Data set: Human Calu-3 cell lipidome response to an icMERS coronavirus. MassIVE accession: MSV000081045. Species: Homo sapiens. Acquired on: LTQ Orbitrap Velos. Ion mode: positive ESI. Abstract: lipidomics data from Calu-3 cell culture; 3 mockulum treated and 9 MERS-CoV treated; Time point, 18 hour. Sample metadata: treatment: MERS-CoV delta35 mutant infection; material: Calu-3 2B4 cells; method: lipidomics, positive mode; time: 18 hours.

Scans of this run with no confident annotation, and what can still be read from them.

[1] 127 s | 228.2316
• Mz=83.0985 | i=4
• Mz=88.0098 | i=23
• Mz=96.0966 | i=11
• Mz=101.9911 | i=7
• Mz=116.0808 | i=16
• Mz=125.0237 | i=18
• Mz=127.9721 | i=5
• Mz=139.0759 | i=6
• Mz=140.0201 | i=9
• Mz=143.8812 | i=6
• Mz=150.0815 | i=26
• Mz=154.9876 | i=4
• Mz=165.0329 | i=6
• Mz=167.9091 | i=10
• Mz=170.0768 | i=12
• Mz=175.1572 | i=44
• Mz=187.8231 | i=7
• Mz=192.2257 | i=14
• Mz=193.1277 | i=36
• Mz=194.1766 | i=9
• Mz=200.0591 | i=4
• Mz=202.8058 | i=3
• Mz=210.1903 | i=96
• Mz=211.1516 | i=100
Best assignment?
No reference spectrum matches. No confident formula.

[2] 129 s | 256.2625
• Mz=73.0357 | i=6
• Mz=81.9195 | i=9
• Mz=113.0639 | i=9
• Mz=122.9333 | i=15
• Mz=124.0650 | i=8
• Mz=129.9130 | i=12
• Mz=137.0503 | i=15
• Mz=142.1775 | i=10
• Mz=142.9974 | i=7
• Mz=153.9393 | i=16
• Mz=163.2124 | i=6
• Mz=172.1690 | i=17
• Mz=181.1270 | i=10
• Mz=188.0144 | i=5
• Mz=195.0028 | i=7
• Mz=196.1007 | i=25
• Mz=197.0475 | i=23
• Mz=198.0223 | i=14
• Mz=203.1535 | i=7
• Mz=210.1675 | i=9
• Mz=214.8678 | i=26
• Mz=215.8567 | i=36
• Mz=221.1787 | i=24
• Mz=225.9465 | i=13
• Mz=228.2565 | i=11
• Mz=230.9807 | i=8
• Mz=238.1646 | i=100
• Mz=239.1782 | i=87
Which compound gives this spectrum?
Best ion formula, uncertain: C16H34NO+. This scan alone may not settle the call. Some main peaks are unassigned, so the spectrum may be mixed.

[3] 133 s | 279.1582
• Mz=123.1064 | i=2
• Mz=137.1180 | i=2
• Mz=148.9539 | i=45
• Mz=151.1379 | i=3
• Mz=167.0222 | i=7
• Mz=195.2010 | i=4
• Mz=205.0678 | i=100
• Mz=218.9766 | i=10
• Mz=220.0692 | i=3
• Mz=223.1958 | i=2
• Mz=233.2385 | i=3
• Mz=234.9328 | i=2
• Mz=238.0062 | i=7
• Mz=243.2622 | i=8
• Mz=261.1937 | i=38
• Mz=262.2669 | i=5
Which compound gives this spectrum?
Best ion formula, uncertain: C16H23O4+. This scan alone may not settle the call. Some main peaks are unassigned, so the spectrum may be mixed.

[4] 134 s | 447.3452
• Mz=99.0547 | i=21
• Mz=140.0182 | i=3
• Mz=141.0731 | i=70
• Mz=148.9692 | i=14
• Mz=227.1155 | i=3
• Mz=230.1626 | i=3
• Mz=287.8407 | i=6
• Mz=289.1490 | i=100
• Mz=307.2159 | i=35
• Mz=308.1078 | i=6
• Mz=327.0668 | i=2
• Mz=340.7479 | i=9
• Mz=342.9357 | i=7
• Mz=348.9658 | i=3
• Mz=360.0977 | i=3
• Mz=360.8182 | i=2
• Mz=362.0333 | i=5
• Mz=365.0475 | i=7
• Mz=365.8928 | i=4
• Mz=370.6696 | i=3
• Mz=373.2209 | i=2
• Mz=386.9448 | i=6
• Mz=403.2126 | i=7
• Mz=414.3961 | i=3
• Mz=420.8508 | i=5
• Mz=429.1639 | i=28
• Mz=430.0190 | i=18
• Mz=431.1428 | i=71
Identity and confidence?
Best ion formula, uncertain: C28H47O4+. This scan alone may not settle the call. Some main peaks are unassigned, so the spectrum may be mixed.

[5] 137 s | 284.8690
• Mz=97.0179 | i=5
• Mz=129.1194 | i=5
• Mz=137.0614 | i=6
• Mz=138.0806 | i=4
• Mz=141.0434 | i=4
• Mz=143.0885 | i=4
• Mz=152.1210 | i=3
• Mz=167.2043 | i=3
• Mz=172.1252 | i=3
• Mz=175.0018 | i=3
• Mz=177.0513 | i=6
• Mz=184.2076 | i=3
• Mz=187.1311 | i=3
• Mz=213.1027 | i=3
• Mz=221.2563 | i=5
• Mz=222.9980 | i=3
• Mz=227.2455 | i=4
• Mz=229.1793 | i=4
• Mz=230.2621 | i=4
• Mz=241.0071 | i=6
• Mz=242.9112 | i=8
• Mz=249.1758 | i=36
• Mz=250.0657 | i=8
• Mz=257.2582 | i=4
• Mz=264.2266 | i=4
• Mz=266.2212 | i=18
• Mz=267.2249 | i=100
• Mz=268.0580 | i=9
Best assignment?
Reads as inorganic or metal-containing ion. This scan alone may not settle the call. (p = 0.78)

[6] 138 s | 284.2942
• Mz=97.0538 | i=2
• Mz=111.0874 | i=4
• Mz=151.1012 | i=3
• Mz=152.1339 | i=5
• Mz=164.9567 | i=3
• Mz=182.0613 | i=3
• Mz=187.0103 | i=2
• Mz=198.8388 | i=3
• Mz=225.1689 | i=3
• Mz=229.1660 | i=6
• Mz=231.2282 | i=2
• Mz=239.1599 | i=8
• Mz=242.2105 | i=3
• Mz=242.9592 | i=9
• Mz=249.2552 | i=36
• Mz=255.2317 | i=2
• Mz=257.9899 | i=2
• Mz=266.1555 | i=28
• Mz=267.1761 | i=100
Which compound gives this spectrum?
Best ion formula, uncertain: C18H38NO+. This scan alone may not settle the call. Some main peaks are unassigned, so the spectrum may be mixed.

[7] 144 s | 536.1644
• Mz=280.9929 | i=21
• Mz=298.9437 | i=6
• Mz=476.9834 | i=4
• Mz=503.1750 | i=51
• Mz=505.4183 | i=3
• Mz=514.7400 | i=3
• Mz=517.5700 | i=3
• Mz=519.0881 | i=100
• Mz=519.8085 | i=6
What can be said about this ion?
Reads as siloxane background ion. This scan alone may not settle the call. (p = 0.90)

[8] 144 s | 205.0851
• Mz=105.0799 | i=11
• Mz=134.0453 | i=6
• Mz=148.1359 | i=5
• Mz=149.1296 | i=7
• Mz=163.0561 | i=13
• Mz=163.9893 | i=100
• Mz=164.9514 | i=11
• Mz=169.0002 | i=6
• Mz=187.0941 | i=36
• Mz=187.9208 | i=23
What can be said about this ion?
Reads as inorganic or metal-containing ion. This scan alone may not settle the call. (p = 0.78)

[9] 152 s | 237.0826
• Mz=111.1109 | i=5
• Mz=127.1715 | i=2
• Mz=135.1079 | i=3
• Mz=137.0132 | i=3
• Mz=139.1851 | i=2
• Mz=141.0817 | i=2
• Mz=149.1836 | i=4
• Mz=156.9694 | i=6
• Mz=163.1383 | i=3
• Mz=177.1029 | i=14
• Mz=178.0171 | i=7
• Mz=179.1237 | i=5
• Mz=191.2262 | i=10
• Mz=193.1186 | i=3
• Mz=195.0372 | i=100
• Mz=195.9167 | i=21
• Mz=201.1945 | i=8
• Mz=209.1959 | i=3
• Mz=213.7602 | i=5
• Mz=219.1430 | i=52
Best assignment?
Likely calcium adduct ion: CaC8H21O3S+. This scan alone may not settle the call. (p = 0.91)

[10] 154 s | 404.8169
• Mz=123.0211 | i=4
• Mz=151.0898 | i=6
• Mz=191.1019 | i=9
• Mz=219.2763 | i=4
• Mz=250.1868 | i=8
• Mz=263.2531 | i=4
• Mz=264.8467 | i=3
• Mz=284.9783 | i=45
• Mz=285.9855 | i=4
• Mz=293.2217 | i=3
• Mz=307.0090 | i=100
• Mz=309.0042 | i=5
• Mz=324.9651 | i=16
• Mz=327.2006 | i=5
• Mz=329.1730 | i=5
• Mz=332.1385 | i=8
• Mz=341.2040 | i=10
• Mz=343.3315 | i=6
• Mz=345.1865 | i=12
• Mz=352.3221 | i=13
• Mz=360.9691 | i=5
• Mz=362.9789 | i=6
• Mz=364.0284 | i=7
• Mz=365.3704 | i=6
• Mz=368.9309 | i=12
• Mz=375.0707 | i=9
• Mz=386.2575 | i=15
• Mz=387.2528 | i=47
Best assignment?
Reads as inorganic or metal-containing ion. This scan alone may not settle the call. (p = 0.78)

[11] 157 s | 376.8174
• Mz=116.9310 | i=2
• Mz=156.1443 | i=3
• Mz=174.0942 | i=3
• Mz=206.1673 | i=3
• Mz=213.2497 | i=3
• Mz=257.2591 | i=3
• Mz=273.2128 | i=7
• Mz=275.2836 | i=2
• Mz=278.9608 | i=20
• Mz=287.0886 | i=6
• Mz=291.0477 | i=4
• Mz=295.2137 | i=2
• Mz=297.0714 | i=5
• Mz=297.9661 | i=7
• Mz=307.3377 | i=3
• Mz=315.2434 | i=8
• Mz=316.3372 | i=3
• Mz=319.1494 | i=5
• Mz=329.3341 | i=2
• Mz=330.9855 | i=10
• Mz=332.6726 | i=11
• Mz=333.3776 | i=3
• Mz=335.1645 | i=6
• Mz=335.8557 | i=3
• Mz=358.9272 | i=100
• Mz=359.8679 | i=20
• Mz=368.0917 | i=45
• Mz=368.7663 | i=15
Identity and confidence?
Reads as inorganic or metal-containing ion. This scan alone may not settle the call. (p = 0.65)

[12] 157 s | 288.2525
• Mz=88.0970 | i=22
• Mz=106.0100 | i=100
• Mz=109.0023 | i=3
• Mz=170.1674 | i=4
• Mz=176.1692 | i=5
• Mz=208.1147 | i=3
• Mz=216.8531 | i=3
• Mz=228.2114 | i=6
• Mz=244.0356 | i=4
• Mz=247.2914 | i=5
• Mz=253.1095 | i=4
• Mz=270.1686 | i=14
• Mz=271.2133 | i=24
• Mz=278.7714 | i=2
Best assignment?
Best ion formula, uncertain: C16H34NO3+. This scan alone may not settle the call. Some main peaks are unassigned, so the spectrum may be mixed.

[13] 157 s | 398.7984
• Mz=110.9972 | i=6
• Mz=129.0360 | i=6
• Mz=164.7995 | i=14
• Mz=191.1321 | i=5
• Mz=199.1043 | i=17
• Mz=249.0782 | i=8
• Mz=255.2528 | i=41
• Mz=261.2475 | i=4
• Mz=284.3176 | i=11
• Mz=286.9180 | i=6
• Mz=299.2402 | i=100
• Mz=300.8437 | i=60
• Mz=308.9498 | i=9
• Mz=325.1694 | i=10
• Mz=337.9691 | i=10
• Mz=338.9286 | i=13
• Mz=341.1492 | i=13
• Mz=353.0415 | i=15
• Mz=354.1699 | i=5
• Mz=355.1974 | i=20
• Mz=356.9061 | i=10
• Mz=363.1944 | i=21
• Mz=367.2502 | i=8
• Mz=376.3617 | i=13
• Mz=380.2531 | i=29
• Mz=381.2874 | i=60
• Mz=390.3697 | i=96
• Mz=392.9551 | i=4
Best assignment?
Reads as inorganic or metal-containing ion. This scan alone may not settle the call. (p = 0.78)

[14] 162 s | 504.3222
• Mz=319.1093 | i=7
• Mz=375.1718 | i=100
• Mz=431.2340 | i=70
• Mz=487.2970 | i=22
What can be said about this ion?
Fragments: 487.2970 C29H44O4P+, 431.2340 C25H36O4P+, 375.1718 C21H28O4P+, 319.1093 C17H20O4P+. Best ion formula, uncertain: C29H47NO4P+. (p = 0.59).
Possible structures for C29H43O4P [M+NH4]+ (probability): 47% CC(C)(C)c1cc2c(c(C(C)(C)C)c1)OP(=O)(O)Oc1c(cc(C(C)(C)C)cc1C(C)(C)C)C2 | 53% none of these

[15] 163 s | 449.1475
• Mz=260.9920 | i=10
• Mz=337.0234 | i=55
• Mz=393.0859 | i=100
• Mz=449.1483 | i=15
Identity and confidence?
Best ion formula, uncertain: C19H31O8P2+. This scan alone may not settle the call. (p = 0.69).
Possible structures for C19H30O8P2 [M+H]+ (probability): 32% CC(C)(C)c1ccc(OP2(=O)OCC3(COP(=O)(O)OC3)CO2)c(C(C)(C)C)c1 | 68% none of these

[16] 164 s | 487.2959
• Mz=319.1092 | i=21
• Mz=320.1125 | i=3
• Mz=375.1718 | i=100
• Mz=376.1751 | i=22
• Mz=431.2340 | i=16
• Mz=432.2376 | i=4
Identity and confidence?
Peaks explained: 431.2340 C25H36O4P+, 375.1718 C21H28O4P+, 319.1092 C17H20O4P+. Best ion formula, uncertain: C29H44O4P+. (p = 0.66).
Possible structures for C29H43O4P [M+H]+ (probability): 45% CC(C)(C)c1cc2c(c(C(C)(C)C)c1)OP(=O)(O)Oc1c(cc(C(C)(C)C)cc1C(C)(C)C)C2 | 55% none of these

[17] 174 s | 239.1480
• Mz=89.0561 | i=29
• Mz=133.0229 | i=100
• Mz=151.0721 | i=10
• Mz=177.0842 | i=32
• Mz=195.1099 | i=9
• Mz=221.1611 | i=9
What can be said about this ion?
Composition C10H23O6+; not identified further. This scan alone may not settle the call. Some main peaks are unassigned, so the spectrum may be mixed.

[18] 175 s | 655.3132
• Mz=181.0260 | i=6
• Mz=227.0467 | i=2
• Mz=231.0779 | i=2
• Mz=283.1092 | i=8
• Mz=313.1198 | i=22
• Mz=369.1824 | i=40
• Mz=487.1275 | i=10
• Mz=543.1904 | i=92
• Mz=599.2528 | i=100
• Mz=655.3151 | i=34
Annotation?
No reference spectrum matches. Tentative formulas, best first: C40H44N2NaO5+ 0.17. Precursor loses C4H8 to 599.2528.

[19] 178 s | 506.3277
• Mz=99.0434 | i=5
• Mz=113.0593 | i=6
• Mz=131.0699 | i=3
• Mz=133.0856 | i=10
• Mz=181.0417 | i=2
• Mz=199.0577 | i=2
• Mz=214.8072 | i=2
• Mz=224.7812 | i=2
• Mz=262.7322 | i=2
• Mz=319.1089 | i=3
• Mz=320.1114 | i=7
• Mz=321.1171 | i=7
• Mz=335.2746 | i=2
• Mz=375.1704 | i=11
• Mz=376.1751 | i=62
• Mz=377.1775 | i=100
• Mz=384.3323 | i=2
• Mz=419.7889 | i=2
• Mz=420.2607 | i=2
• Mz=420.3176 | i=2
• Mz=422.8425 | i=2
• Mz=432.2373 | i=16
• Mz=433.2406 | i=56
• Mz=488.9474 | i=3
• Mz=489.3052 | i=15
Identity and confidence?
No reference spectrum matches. No confident formula. Low-mass fragments fit 133.0856 C6H13O3+, 113.0593 C6H9O2+.
